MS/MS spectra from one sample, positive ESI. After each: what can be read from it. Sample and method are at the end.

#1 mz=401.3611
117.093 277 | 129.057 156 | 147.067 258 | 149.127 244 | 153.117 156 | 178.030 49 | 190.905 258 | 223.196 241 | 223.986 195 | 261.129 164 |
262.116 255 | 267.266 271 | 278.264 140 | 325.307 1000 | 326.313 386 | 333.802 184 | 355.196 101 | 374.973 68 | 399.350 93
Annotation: Best ion formula, uncertain: C24H49O4+. This scan alone may not settle the call. Much of the strong signal is not assigned to this ion. RT = 518 s

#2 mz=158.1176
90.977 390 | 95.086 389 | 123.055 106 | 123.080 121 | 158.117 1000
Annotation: Composition C8H16NO2+; not identified further. RT = 551 s.
Peak assignments: m/z 95.086 C7H11+; m/z 123.080 C8H11O+; m/z 158.117 C8H16NO2+ (precursor)

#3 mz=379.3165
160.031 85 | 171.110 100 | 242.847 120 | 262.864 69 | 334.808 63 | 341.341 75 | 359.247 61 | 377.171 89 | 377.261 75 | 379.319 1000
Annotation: Best ion formula, uncertain: C22H44NaO3+. Another ion of the same compound would help confirm this. RT = 516 s

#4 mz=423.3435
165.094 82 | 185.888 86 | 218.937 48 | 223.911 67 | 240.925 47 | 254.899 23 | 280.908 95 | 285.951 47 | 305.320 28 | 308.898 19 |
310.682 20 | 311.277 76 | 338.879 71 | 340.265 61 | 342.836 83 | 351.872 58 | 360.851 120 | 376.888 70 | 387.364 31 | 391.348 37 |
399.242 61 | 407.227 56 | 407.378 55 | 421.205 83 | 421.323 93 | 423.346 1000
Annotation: Best ion formula, uncertain: C24H48NaO4+. Another ion of the same compound would help confirm this. RT = 509 s

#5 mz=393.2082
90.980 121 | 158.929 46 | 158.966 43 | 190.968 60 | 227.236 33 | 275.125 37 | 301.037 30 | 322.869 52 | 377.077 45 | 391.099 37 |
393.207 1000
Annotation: Best ion formula, uncertain: C16H34NaO9+. Another ion of the same compound would help confirm this. RT = 577 s

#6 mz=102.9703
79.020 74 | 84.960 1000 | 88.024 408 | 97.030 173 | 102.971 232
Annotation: Neutral losses: H2O to 84.960. RT = 599 s

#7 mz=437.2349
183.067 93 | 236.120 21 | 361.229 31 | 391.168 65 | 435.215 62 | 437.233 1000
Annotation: Candidate ion formulas, none certain: C28H29N4O+ 0.20. RT = 561 s

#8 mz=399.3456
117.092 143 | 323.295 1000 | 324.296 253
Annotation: Ion C24H47O4+, likely [M+H]+ of C24H46O4; structure open. Likely class: Fatty Acyls. This scan alone may not settle the call. RT = 496 s.
Possible structures for C24H46O4 [M+H]+ (probability): 0.10 Dilauroyl peroxide, CCCCCCCCCCCC(=O)OOC(=O)CCCCCCCCCCC; 0.05 1-(2-hydroxypropoxy)propan-2-yl (Z)-octadec-9-enoate, CCCCCCCCC=CCCCCCCCC(=O)OC(C)COCC(C)O; 0.04 2-(2-methoxyethoxy)ethyl 8-(2-octylcyclopropyl)octanoate, CCCCCCCCC1CC1CCCCCCCC(=O)OCCOCCOC; 0.81 none of these
Peak assignments: m/z 117.092 C6H13O2+; m/z 323.295 C21H39O2+

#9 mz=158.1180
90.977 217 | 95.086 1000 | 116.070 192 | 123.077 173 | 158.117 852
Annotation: Tentatively tranexamic acid, NCC1CCC(C(=O)O)CC1 or a related isomer (C8H15NO2, [M+H]+). RT = 508 s.
Possible structures for C8H15NO2 [M+H]+ (probability): 0.48 tranexamic acid, NCC1CCC(C(=O)O)CC1; 0.52 none of these
Peak assignments: m/z 95.086 C7H11+; m/z 116.070 C5H10NO2+; m/z 158.117 C8H16NO2+ (precursor)

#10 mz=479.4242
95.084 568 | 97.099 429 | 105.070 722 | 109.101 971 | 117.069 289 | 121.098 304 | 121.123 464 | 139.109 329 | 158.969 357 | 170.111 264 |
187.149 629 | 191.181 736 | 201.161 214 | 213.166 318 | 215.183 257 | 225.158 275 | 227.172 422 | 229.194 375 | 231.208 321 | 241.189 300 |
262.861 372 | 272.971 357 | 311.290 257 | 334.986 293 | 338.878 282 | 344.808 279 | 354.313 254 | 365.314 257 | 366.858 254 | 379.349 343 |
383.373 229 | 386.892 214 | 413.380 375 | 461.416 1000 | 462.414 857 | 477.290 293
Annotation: Neutral losses: H2O to 461.416. Candidate ion formulas, none certain: C29H55N2O3+ 0.71. If right, neutral C29H54N2O3, [M+H]+. Under C29H55N2O3+: assigned ions: 461.416 C29H53N2O2+, 365.314 C22H41N2O2+, 241.189 C13H25N2O2+, 231.208 C12H27N2O2+, 225.158 C12H21N2O2+, 213.166 C16H21+, 201.161 C10H21N2O2+, 191.181 C14H23+, 187.149 C14H19+, 121.098 C4H13N2O2+, 117.069 C9H9+, 109.101 C8H13+, 105.070 C8H9+, 95.084 C7H11+. RT = 594 s

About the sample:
Organism or sample type: Homo sapiens
Acquired on: maXis
Extract: ethanol-water 1:1
Material: facial skin swab
Clinical group: healthy
Method: C18 reverse phase, ESI positive, maXis
Dataset: Shiseido skin samples
